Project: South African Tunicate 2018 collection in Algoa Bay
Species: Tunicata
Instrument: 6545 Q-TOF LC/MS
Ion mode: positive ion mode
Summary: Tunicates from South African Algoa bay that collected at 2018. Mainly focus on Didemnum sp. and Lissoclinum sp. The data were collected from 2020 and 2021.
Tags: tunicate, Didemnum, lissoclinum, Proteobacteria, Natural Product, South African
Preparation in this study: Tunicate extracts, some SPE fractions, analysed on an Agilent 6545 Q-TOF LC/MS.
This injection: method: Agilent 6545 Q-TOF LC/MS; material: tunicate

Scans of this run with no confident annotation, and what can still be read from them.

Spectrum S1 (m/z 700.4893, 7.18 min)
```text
55.055 <120>
57.034 <159> (C3H5O+)
57.070 <824> (C4H9+)
67.054 <201> (C5H7+)
69.033 <52> (C4H5O+)
71.085 <789> (C5H11+)
85.027 <63> (C2H6NaO2+)
85.102 <116> (C6H13+)
86.096 <999> (C5H12N+)
87.099 <63>
91.053 <58> (C7H7+)
93.068 <114>
95.085 <97> (C7H11+)
98.983 <66>
102.985 <100>
104.104 <57>
109.099 <77>
124.999 <282>
146.981 <480> (C2H5NaO4P+)
149.131 <76>
159.079 <96> (C11H11O+)
184.073 <813>
185.075 <184>
190.060 <68> (C5H14NNaO3P+)
249.096 <76>
395.181 <104>
415.259 <72>
495.206 <56>
```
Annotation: C36H72NNaO8P+; most likely C36H72NO8P as [M+Na]+. No structure assigned. Class: Glycerophospholipids. Estimated probability 0.90.

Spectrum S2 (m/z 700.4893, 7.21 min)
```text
57.032 <32>
57.070 <24>
60.081 <48> (C3H10N+)
71.071 <48>
72.079 <38>
86.097 <165> (C5H12N+)
133.084 <46>
146.980 <60>
184.073 <870>
185.077 <65>
212.064 <31>
222.098 <40>
271.105 <25>
356.166 <29>
364.259 <44>
459.793 <48>
517.424 <146>
518.421 <143>
549.452 <34>
576.506 <33>
612.441 <26>
641.415 <403> (C33H63NaO8P+ loss of C3H9N)
642.421 <165>
643.376 <44>
643.420 <62>
661.444 <32>
684.476 <22>
700.489 <999> (precursor)
```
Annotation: Best ion formula, uncertain: C36H72NNaO8P+. Class: Glycerophospholipids. Estimated probability 0.58.

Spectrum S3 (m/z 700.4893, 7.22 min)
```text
57.070 <146> (C4H9+)
60.081 <59> (C3H10N+)
67.053 <64> (C5H7+)
71.085 <95> (C5H11+)
85.101 <49> (C6H13+)
86.096 <483> (C5H12N+)
95.049 <31>
95.085 <60> (C7H11+)
99.117 <54> (C7H15+)
103.037 <42>
114.136 <38>
123.116 <49> (C9H15+)
124.999 <42>
146.982 <420> (C2H5NaO4P+)
147.117 <54> (C11H15+)
148.986 <35>
181.120 <34>
184.073 <999>
185.076 <68>
202.064 <30>
205.088 <46>
285.093 <46>
294.287 <31>
517.423 <450>
518.426 <233>
519.437 <71> (C31H60NaO4+)
641.414 <93> (C33H63NaO8P+ loss of C3H9N)
642.396 <32>
```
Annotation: Best ion formula, uncertain: C36H72NNaO8P+. Class: Glycerophospholipids. A better scan would help confirm this. Estimated probability 0.87.

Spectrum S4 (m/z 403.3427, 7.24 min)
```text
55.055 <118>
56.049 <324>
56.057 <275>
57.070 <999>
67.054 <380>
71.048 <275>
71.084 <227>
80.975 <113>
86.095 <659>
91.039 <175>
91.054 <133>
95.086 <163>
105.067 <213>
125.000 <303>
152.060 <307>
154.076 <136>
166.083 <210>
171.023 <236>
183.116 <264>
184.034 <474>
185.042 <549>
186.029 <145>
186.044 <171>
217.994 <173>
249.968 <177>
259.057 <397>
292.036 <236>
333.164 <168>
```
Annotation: By mass alone: 95.086 C7H11+, 91.054 C7H7+, 91.039 C3H7O3+, 67.054 C5H7+, 57.070 C4H9+, 56.049 C3H6N+, 55.055 C4H7+.

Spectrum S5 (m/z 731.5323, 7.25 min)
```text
56.050 <32>
59.050 <28>
60.044 <146> (C2H6NO+)
69.070 <27>
71.073 <42>
86.096 <999> (C5H12N+)
91.054 <37>
93.069 <42>
95.085 <70> (C7H11+)
96.044 <29>
101.059 <46> (C5H9O2+)
104.106 <86> (C5H14NO+)
105.068 <55>
105.109 <33>
121.101 <31>
123.045 <35>
125.001 <55>
128.039 <25>
144.103 <25>
146.981 <279>
184.073 <300>
224.236 <28>
251.901 <25>
254.246 <46>
273.260 <24>
279.229 <53> (C13H31N2O4+)
548.462 <58>
549.465 <30>
```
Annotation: Best ion formula, uncertain: C39H76N2O8P+. A better scan would help confirm this. Estimated probability 0.71.

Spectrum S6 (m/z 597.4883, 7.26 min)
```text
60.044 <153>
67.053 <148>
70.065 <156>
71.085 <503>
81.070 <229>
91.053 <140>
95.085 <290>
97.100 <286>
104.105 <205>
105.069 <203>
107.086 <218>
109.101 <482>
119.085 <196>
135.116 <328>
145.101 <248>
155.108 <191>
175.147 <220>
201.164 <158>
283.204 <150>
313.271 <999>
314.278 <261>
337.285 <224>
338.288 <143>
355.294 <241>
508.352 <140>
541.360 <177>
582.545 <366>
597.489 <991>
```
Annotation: By mass alone: 145.101 C11H13+, 119.085 C9H11+, 109.101 C8H13+, 107.086 C8H11+, 95.085 C7H11+, 81.070 C6H9+, 71.085 C5H11+, 70.065 C4H8N+, 60.044 C2H6NO+. Commonly read as 70.065 (proline immonium), though other structures fit.

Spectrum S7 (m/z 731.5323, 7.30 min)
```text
86.096 <115> (C5H12N+)
87.099 <10>
89.059 <19>
145.100 <12>
146.982 <12>
148.987 <9>
184.073 <268>
185.076 <9>
269.191 <15> (C19H25O+)
279.273 <15>
320.225 <11>
369.228 <36>
383.242 <13>
415.232 <10>
422.343 <10>
548.466 <158> (C34H62NO4+)
549.467 <39>
550.466 <15>
591.465 <11>
653.417 <9>
672.458 <295> (C36H67NO8P+ loss of C3H9N)
673.462 <153>
674.387 <9>
674.463 <29>
675.384 <9>
676.432 <82>
688.395 <9>
731.531 <999> (precursor)
```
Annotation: Best ion formula, uncertain: C39H76N2O8P+. Estimated probability 0.72.

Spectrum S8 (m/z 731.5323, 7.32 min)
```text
86.096 <125> (C5H12N+)
99.117 <18> (C7H15+)
104.105 <29>
127.038 <20>
184.073 <409>
204.087 <22> (C8H14NO5+)
205.092 <15>
250.178 <22>
262.061 <17>
263.167 <22>
271.205 <19> (C19H27O+)
273.220 <13>
330.234 <11>
357.227 <23>
369.225 <64>
437.183 <17>
478.260 <13>
548.465 <203> (C34H62NO4+)
549.467 <29>
552.435 <59>
556.344 <18>
619.380 <15>
639.468 <12>
672.456 <287> (C36H67NO8P+ loss of C3H9N)
673.462 <111>
674.463 <30>
676.433 <115>
731.530 <999> (precursor)
```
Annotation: C39H76N2O8P+; most likely C39H72NO8P as [M+NH4]+. No structure assigned. A better scan would help confirm this. Estimated probability 0.70.

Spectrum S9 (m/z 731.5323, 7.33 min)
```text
55.053 <33>
56.049 <47> (C3H6N+)
57.071 <37>
60.045 <87> (C2H6NO+)
69.068 <67>
71.073 <88>
81.070 <56> (C6H9+)
85.100 <38>
86.097 <999> (C5H12N+)
87.101 <55>
93.070 <57> (C7H9+)
95.084 <47>
97.100 <47> (C7H13+)
110.059 <30>
119.084 <38>
125.000 <145> (C2H6O4P+)
133.102 <30>
136.075 <38>
140.039 <36>
146.980 <136>
147.117 <28>
184.073 <276>
185.074 <39>
279.227 <41> (C13H31N2O4+)
296.256 <30>
297.974 <33>
449.178 <33>
548.464 <73>
```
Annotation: C39H76N2O8P+; most likely C39H72NO8P as [M+NH4]+. No structure assigned. A better scan would help confirm this. Estimated probability 0.70.

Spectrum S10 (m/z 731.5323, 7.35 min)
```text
57.033 <100> (C3H5O+)
57.070 <45> (C4H9+)
60.044 <87> (C2H6NO+)
67.053 <47>
71.084 <59>
86.096 <429> (C5H12N+)
87.101 <50>
97.065 <83> (C6H9O+)
126.053 <53>
146.984 <145> (C4H4O4P+)
162.953 <59>
184.073 <846>
185.074 <49>
204.088 <69>
254.247 <44> (C16H32NO+)
263.163 <65> (C16H23O3+)
279.230 <72> (C18H31O2+)
283.202 <154>
303.873 <50>
438.294 <44>
457.256 <49>
548.465 <999> (C34H62NO4+)
549.468 <560> (C38H61O2+)
550.468 <49>
552.439 <848>
672.457 <99> (C36H67NO8P+ loss of C3H9N)
673.458 <94> (C35H66N2O8P+ loss of C4H10)
676.427 <104>
```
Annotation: C39H76N2O8P+; most likely C39H72NO8P as [M+NH4]+. No structure assigned. Class: Glycerophospholipids. Estimated probability 0.75.

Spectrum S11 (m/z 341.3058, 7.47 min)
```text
53.039 <55> (C4H5+)
55.019 <85> (C3H3O+)
55.055 <979> (C4H7+)
56.057 <35>
57.034 <999> (C3H5O+)
57.070 <985> (C4H9+)
58.075 <72>
67.053 <380>
69.070 <92> (C5H9+)
81.070 <108> (C6H9+)
82.040 <47>
95.084 <98>
129.069 <80>
133.075 <41>
195.080 <63>
```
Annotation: A weak lead: MG 18:0, C21H42O4, [M+H-H2O]+. Estimated probability 0.56.

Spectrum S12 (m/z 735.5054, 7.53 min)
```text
55.054 <32>
69.070 <34>
86.097 <654> (C5H12N+)
87.100 <37>
93.070 <52> (C7H9+)
95.085 <52> (C7H11+)
119.085 <25>
123.027 <28>
146.982 <85> (C2H5NaO4P+)
147.115 <49>
163.148 <30>
184.073 <682>
185.077 <74>
186.080 <33>
269.188 <29>
279.269 <44> (C19H35O+)
283.204 <199>
284.206 <26>
375.250 <66>
455.216 <35>
552.438 <999>
553.441 <605>
554.445 <164>
555.439 <50>
676.430 <187> (C36H64NNaO7P+ loss of C3H9N)
677.429 <46> (C35H63N2NaO7P+ loss of C4H10)
678.430 <33>
679.431 <29>
```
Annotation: A weak lead: SM 34:4;O3, C39H73N2O7P, [M+Na]+. Estimated probability 0.71.

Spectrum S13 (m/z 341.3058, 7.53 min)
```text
57.033 <460> (C3H5O+)
57.070 <999> (C4H9+)
67.054 <103> (C5H7+)
69.069 <110> (C5H9+)
71.085 <988> (C5H11+)
72.090 <114>
81.069 <140> (C6H9+)
83.050 <158> (C5H7O+)
83.086 <189> (C6H11+)
85.101 <461> (C6H13+)
95.085 <616> (C7H11+)
97.065 <100> (C6H9O+)
97.100 <347>
109.102 <154> (C8H13+)
111.117 <47> (C8H15+)
121.101 <101> (C9H13+)
121.164 <71>
126.965 <70>
150.137 <55>
165.089 <168>
174.157 <49>
177.111 <85>
201.129 <102>
286.277 <67>
296.160 <125>
297.220 <141>
299.197 <157>
341.308 <368> (precursor)
```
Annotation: Likely the lipid MG 18:0 (C21H42O4, [M+H-H2O]+). Estimated probability 0.78.

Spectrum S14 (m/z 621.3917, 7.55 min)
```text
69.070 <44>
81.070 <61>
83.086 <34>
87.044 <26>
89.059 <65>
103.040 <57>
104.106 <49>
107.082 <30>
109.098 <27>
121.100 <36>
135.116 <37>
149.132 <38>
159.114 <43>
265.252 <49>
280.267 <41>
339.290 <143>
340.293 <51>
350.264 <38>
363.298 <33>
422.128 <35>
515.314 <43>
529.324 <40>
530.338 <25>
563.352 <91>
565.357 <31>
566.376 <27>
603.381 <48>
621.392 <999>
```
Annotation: Precursor loses H2O to 603.381. By mass alone: 149.132 C11H17+, 104.106 C5H14NO+, 103.040 C4H7O3+, 89.059 C4H9O2+, 87.044 C4H7O2+, 83.086 C6H11+, 81.070 C6H9+, 69.070 C5H9+. Commonly read as 104.106 (choline), 89.059 (polyethylene glycol unit), though other structures fit.

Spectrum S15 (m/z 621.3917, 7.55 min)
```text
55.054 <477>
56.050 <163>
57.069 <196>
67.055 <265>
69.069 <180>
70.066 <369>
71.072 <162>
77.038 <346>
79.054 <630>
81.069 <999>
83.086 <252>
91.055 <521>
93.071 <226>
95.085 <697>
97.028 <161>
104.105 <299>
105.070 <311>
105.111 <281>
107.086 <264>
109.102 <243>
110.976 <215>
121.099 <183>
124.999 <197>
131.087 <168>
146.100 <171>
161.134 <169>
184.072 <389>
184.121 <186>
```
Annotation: By mass alone: 107.086 C8H11+, 105.070 C8H9+, 95.085 C7H11+, 93.071 C7H9+, 83.086 C6H11+, 81.069 C6H9+, 79.054 C6H7+, 77.038 C6H5+, 69.069 C5H9+, 67.055 C5H7+, 56.050 C3H6N+, 55.054 C4H7+.
